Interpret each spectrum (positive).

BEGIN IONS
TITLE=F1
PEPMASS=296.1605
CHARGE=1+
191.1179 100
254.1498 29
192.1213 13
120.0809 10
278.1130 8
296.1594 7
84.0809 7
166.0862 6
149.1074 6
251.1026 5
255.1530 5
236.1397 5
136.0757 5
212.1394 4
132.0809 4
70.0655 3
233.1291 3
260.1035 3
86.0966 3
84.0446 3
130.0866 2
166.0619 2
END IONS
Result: Best ion formula, uncertain: C14H22N3O4+. RT = 1.6 min.
Candidates for C14H18N2O4 [M+NH4]+, with the chance of each: 0.15 2-(2-acetamidopropanoylamino)-3-phenylpropanoic acid, CC(=O)NC(C)C(=O)NC(Cc1ccccc1)C(=O)O; 0.85 none of these
Annotated peaks: 84.0809 C5H10N+; 120.0809 C8H10N+; 136.0757 C8H10NO+; 149.1074 C9H13N2+; 166.0862 C9H12NO2+; 191.1179 C11H15N2O+; 236.1397 C12H18N3O2+ loss of C2H4O2; 251.1026 C12H15N2O4+ loss of C2H7N; 254.1498 C12H20N3O3+ loss of C2H2O; 296.1594 C14H22N3O4+ precursor

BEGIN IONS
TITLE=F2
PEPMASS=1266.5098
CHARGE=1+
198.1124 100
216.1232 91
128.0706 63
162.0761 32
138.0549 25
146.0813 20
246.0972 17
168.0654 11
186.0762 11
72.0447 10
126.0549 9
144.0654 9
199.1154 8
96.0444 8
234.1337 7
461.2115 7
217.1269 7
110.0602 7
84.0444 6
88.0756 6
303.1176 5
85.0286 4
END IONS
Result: By mass alone: 146.0813 C6H12NO3+, 144.0654 C6H10NO3+, 88.0756 C4H10NO+, 84.0444 C4H6NO+, 72.0447 C3H6NO+. RT = 1.6 min

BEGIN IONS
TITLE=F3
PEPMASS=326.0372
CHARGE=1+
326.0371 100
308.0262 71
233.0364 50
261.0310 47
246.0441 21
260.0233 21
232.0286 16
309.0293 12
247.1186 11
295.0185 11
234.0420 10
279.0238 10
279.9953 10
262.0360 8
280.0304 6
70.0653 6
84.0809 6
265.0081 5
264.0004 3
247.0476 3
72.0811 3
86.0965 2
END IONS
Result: Likely Urothion, CSc1c(C(O)CO)sc2nc3nc(N)[nH]c(=O)c3nc12 (C11H11N5O3S2, [M+H]+). Class: Pteridines and derivatives. RT = 1.5 min.
Candidates for C11H11N5O3S2 [M+H]+, with the chance of each: 0.77 Urothion, CSc1c(C(O)CO)sc2nc3nc(N)[nH]c(=O)c3nc12; 0.23 none of these
Annotated peaks: 70.0653 C4H8N+; 232.0286 C9H6N5OS+ loss of C2H6O2S; 246.0441 C10H8N5OS+ loss of CH4O2S; 260.0233 C10H6N5O2S+ loss of CH6OS; 261.0310 C10H7N5O2S+•; 264.0004 C9H6N5OS2+ from *c1sc2nc3nc(N)[nH]c(=O)c3nc2c1SC; 279.0238 C10H9N5OS2+•; 279.9953 C9H6N5O2S2+ loss of C2H6O; 280.0304 C10H10N5OS2+ loss of CH2O2; 295.0185 C10H9N5O2S2+•; 308.0262 C11H10N5O2S2+ loss of H2O; 326.0371 C11H12N5O3S2+ precursor

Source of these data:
Organism: Mus musculus
Acquired on: Q Exactive
Preparation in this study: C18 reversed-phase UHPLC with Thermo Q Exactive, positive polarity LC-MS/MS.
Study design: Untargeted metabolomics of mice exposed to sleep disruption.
Sample: method: C18 reversed-phase UHPLC, positive mode, Q Exactive; treatment: sleep disruption (group not specified); strain: C57BL/6N
Data set: ONR MouseStudy
MassIVE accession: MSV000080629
